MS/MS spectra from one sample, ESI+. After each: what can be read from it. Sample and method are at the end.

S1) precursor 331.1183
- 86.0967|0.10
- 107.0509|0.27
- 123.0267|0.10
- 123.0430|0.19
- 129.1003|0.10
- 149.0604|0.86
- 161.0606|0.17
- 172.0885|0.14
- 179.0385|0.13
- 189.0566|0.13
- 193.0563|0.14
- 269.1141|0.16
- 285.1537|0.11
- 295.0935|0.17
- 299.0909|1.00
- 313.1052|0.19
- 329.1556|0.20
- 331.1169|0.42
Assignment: Mass differences fit CH4O to 299.0909. Fragments with one fitting formula: 86.0967 C5H12N+. Elutes at 2.8 min.

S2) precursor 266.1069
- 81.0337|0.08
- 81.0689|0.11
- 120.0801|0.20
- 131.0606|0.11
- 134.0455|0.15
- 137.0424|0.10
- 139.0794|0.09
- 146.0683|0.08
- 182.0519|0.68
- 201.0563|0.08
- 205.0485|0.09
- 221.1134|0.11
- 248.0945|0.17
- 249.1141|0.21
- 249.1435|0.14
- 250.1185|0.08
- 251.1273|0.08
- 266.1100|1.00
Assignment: Fragments with one fitting formula: 131.0606 C8H7N2+, 81.0337 C5H5O+. Elutes at 2.9 min.

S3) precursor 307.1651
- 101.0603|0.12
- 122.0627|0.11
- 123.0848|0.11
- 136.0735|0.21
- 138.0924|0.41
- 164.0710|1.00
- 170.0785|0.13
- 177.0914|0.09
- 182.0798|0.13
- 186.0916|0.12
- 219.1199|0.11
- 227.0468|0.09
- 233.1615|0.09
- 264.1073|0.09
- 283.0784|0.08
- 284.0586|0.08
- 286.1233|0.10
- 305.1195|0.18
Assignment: Likely formula C16H22N2O4 ([M+H]+, ion C16H23N2O4+). Elutes at 2.9 min.
Peak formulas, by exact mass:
m/z 101.0603 C5H9O2+
m/z 164.0710 C9H10NO2+
m/z 177.0914 C11H13O2+
m/z 186.0916 C12H12NO+

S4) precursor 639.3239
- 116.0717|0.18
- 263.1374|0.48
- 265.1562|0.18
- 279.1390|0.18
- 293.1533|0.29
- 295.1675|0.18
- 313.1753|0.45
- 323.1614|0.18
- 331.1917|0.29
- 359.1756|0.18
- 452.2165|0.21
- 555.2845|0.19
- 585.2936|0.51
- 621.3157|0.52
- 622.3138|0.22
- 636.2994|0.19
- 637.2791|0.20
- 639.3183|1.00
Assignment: Mass differences fit 3 H2O to 585.2936. Tentative formulas, best first: C36H45F2N2O6+ (score 0.90, explains 86%). The first would be C36H44F2N2O6 as [M+H]+. Under C36H45F2N2O6+: peaks explained: 621.3157 C36H43F2N2O5+, 585.2936 C36H39F2N2O3+, 295.1675 C12H24FN2O5+, 265.1562 C11H22FN2O4+. Elutes at 2.9 min.

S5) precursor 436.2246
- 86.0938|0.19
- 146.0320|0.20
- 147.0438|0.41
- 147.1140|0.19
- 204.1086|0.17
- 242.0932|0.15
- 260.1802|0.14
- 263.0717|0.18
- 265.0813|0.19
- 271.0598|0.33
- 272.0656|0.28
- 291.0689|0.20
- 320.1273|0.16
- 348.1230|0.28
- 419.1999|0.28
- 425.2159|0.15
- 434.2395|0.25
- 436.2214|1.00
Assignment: Best ion formula, uncertain: C25H30N3O4+. A better scan would help confirm this. Elutes at 2.9 min.

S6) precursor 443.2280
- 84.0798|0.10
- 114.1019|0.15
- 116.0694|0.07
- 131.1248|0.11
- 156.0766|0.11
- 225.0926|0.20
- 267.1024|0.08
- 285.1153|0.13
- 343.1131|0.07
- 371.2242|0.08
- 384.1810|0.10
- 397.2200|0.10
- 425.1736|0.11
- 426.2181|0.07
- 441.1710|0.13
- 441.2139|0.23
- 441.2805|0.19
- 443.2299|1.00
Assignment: Fragments with one fitting formula: 156.0766 C6H10N3O2+, 114.1019 C5H12N3+. Elutes at 2.9 min.

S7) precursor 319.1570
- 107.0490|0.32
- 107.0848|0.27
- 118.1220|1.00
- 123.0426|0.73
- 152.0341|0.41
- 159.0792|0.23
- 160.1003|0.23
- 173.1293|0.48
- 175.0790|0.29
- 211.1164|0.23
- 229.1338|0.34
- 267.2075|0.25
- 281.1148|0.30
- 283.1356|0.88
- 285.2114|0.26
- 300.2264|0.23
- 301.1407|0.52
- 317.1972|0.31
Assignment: Mass differences fit 2 H2O to 283.1356. Fragments with one fitting formula: 118.1220 C6H16NO+, 107.0848 C8H11+, 107.0490 C7H7O+. Elutes at 3.0 min.

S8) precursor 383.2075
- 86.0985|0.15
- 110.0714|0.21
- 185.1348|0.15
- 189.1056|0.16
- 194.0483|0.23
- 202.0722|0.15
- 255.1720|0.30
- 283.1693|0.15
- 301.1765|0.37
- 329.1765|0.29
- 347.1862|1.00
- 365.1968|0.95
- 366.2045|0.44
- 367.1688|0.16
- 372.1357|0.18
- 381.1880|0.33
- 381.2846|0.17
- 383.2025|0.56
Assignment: Mass differences fit H2O to 365.1968, 2 H2O to 347.1862, 3 H2O to 329.1765. Elutes at 3.0 min.

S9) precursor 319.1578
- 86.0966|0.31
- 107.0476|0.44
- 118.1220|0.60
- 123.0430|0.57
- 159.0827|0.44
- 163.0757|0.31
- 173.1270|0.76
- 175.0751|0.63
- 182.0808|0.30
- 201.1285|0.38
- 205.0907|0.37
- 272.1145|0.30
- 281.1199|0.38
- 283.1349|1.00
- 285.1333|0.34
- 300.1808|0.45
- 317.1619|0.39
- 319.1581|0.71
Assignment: Fragments with one fitting formula: 118.1220 C6H16NO+, 86.0966 C5H12N+. Often a marker: 86.0966 (leucine or isoleucine immonium); isomers are possible. Elutes at 3.0 min.

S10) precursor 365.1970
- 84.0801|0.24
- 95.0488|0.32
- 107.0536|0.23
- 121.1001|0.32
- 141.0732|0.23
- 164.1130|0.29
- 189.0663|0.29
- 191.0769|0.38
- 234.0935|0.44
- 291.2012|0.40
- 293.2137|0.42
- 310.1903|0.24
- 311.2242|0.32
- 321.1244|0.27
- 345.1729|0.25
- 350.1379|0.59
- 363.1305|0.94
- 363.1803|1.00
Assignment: Fragments with one fitting formula: 84.0801 C5H10N+. Often a marker: 84.0801 (lysine or pipecolate immonium); isomers are possible. Elutes at 3.0 min.

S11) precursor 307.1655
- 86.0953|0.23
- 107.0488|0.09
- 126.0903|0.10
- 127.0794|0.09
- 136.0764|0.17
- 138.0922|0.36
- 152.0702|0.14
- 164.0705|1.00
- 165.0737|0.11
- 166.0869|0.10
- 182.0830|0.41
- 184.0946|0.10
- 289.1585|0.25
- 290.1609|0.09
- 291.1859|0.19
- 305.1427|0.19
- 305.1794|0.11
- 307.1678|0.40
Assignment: Likely formula C16H22N2O4 ([M+H]+, ion C16H23N2O4+). A better scan would help confirm this. Elutes at 3.0 min.
Peak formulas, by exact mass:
m/z 107.0488 C7H7O+
m/z 126.0903 C7H12NO+
m/z 136.0764 C8H10NO+
m/z 138.0922 C8H12NO+
m/z 152.0702 C8H10NO2+
m/z 164.0705 C9H10NO2+
m/z 166.0869 C9H12NO2+
m/z 307.1678 precursor

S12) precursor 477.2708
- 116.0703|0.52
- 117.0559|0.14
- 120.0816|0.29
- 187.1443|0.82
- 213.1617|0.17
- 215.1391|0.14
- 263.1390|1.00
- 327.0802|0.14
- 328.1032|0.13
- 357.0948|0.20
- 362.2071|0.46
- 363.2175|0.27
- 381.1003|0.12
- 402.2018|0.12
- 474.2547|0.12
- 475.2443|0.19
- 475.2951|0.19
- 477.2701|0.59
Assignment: Best ion formula, uncertain: C24H37N4O6+. Elutes at 3.0 min.
Candidates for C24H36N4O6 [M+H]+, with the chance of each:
CC(C)CC(NC(=O)C(N)C(C)O)C(=O)NC(Cc1ccccc1)C(=O)N1CCCC1C(=O)O (in silico): 0.04
CCC(C)C(NC(=O)C(N)C(C)O)C(=O)NC(Cc1ccccc1)C(=O)N1CCCC1C(=O)O (in silico): 0.04
CNCCCCC(NC(=O)C(C)O)C(=O)NC(Cc1ccccc1)C(=O)N1CCCC1C(=O)O (in silico): 0.04
something else: 0.88
Peak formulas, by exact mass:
m/z 116.0703 C5H10NO2+
m/z 120.0816 C8H10N+
m/z 187.1443 C9H19N2O2+
m/z 215.1391 C10H19N2O3+
m/z 263.1390 C14H19N2O3+
m/z 362.2071 C19H28N3O4+
m/z 402.2018 C21H28N3O5+ loss of C3H9NO
m/z 477.2701 precursor

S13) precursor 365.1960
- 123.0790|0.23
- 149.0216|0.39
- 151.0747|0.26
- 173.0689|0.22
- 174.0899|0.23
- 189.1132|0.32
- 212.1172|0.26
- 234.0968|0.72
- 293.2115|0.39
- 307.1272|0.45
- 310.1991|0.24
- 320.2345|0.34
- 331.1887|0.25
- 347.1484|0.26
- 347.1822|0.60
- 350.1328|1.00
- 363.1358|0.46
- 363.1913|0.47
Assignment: Best ion formula, uncertain: C20H29O6+. Some main peaks are unassigned, so the spectrum may be mixed. Elutes at 3.0 min.

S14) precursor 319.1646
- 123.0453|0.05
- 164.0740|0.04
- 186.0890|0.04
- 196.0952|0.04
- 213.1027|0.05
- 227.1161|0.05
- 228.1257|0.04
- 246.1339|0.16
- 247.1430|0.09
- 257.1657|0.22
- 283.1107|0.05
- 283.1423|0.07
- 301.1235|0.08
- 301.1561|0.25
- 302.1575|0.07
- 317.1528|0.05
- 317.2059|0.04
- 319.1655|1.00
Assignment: Best ion formula, uncertain: C17H23N2O4+. Elutes at 3.0 min.

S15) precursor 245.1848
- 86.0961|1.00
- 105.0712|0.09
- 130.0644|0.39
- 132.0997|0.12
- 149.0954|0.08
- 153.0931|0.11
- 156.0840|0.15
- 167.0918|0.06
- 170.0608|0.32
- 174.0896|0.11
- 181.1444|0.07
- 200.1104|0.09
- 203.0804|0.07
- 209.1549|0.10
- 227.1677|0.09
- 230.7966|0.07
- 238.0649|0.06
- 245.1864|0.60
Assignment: [M+H]+ of C12H24N2O3; a weak lead is Leucylleucine, CC(C)CC(N)C(=O)NC(CC(C)C)C(=O)O or something close to it. Class: Carboxylic acids and derivatives. A better scan would help confirm this. Elutes at 3.0 min.
Candidates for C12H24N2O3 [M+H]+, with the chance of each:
Leucylleucine, CC(C)CC(N)C(=O)NC(CC(C)C)C(=O)O: 0.08
H-Leu-Ile-OH, CCC(C)C(NC(=O)C(N)CC(C)C)C(=O)O: 0.03
2-[[(2S)-2-amino-4-methylpentanoyl]amino]hexanoic acid, CCCCC(NC(=O)C(N)CC(C)C)C(=O)O: 0.03
something else: 0.86
Peak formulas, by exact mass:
m/z 86.0961 C5H12N+
m/z 130.0644 C9H8N+
m/z 149.0954 C10H13O+ loss of C2H12N2O2
m/z 245.1864 precursor

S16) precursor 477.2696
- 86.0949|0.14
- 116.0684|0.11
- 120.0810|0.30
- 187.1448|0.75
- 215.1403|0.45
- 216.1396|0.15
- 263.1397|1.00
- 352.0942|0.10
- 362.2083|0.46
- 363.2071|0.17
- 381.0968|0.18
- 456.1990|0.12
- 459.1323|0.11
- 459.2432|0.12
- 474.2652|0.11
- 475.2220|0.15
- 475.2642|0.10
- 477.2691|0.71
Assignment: Best ion formula, uncertain: C24H37N4O6+. Elutes at 3.0 min.
Peak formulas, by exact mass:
m/z 120.0810 C8H10N+
m/z 187.1448 C9H19N2O2+
m/z 263.1397 C14H19N2O3+
m/z 363.2071 C23H27N2O2+
m/z 477.2691 precursor

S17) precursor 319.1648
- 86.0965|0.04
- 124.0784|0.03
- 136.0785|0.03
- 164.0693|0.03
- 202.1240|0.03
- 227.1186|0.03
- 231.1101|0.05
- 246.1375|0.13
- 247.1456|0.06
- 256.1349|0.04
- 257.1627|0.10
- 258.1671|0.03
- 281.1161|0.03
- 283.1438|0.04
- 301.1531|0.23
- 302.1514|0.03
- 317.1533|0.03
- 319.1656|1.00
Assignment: Likely formula C17H22N2O4 ([M+H]+, ion C17H23N2O4+). Elutes at 3.0 min.

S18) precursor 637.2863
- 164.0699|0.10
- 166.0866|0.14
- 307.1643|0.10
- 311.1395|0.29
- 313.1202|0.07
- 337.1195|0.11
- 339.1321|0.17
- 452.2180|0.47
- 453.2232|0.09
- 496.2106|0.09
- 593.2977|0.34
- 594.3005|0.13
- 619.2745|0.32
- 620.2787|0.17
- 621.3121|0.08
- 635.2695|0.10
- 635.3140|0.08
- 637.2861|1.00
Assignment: Likely formula C33H40N4O9 ([M+H]+, ion C33H41N4O9+). Elutes at 3.1 min.
Candidates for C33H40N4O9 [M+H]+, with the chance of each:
CC1=C(CCC(=O)O)C(=Cc2[nH]c(CC3NC(=O)C(C(O)CO)=C3C)c(C)c2CCC(=O)O)N=C1C=C1NC(=O)C(C)=C1CCO (in silico): 0.06
Cc1c(C=O)[nH]c(Cc2[nH]c3c(c2C)C(=O)C(C(=O)O)C3c2[nH]c(CC3NC(=O)C(CO)C3C)c(C)c2CCC(=O)O)c1CCO (in silico): 0.04
something else: 0.90
Peak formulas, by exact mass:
m/z 164.0699 C9H10NO2+
m/z 166.0866 C9H12NO2+
m/z 307.1643 C16H23N2O4+
m/z 311.1395 C18H19N2O3+
m/z 313.1202 C20H15N3O+•
m/z 337.1195 C19H17N2O4+
m/z 339.1321 C19H19N2O4+
m/z 452.2180 C25H30N3O5+
m/z 496.2106 C31H30NO5+
m/z 593.2977 C32H41N4O7+ loss of CO2
m/z 619.2745 C33H39N4O8+ loss of H2O
m/z 637.2861 precursor

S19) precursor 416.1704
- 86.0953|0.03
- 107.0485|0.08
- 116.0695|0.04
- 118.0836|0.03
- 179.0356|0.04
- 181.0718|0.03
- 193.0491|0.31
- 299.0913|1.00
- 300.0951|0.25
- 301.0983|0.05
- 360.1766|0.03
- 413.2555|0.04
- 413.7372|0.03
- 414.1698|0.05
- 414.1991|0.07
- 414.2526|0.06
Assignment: Best ion formula, uncertain: C22H26NO7+. A better scan would help confirm this. Elutes at 3.1 min.
Peak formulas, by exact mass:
m/z 107.0485 C7H7O+
m/z 193.0491 C10H9O4+
m/z 299.0913 C17H15O5+

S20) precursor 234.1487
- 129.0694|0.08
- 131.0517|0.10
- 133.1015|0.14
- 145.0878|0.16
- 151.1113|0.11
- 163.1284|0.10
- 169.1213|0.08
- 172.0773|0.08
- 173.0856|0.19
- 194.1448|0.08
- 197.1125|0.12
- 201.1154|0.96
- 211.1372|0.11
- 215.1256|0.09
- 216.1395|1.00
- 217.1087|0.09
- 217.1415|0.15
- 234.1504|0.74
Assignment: Fragments with one fitting formula: 133.1015 C10H13+, 129.0694 C10H9+. Elutes at 3.1 min.

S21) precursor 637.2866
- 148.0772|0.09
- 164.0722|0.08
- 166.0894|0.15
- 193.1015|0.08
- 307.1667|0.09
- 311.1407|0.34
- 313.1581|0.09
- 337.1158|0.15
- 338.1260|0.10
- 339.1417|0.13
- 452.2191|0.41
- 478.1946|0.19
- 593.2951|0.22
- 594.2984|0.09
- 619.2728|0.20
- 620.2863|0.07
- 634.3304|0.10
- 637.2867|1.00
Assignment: Likely formula C33H40N4O9 ([M+H]+, ion C33H41N4O9+). A better scan would help confirm this. Elutes at 3.1 min.
Peak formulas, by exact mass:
m/z 193.1015 C15H13+
m/z 307.1667 C19H21N3O+•
m/z 311.1407 C21H17N3+•
m/z 313.1581 C23H21O+
m/z 337.1158 C16H19NO7+•
m/z 338.1260 C19H18N2O4+•
m/z 339.1417 C15H21N3O6+•
m/z 478.1946 C23H30N2O9+•
m/z 593.2951 C32H41N4O7+ loss of CO2
m/z 620.2863 C33H40N4O8+•
m/z 637.2867 precursor

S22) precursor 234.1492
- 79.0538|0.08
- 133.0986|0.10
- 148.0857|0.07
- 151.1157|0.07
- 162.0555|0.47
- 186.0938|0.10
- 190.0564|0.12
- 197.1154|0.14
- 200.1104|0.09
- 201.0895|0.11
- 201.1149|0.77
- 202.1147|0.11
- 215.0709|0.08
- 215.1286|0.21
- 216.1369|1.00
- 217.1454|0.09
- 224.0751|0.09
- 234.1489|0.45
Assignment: Composition C14H20NO2+; not identified further. Elutes at 3.1 min.

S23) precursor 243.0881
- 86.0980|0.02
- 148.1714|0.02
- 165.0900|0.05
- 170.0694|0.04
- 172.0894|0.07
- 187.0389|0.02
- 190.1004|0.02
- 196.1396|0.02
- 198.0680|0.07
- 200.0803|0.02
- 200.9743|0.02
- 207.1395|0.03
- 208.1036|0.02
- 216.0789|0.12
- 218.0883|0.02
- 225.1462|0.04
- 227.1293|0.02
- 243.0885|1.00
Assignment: Best ion formula, uncertain: C12H11N4O2+. Elutes at 3.1 min.

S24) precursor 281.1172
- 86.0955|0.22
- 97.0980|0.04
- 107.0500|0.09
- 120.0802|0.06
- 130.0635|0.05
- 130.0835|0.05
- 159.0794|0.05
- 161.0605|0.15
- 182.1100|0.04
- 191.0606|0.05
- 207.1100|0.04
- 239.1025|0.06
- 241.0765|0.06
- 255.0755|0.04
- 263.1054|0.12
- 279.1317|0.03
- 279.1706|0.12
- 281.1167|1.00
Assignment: Mass differences fit H2O to 263.1054. Fragments with one fitting formula: 120.0802 C8H10N+. Often a marker: 120.0802 (phenylalanine immonium); isomers are possible. Elutes at 3.1 min.

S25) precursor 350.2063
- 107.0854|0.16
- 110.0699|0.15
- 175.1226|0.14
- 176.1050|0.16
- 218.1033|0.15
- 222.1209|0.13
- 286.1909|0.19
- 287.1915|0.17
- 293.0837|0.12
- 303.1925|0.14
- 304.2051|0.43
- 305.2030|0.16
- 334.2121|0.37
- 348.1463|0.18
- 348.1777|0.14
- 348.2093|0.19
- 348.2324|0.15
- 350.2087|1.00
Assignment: Best ion formula, uncertain: C18H28N3O4+. A better scan would help confirm this. Elutes at 3.2 min.

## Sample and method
Organism or sample type: Mus musculus
Instrument: maXis
Preparation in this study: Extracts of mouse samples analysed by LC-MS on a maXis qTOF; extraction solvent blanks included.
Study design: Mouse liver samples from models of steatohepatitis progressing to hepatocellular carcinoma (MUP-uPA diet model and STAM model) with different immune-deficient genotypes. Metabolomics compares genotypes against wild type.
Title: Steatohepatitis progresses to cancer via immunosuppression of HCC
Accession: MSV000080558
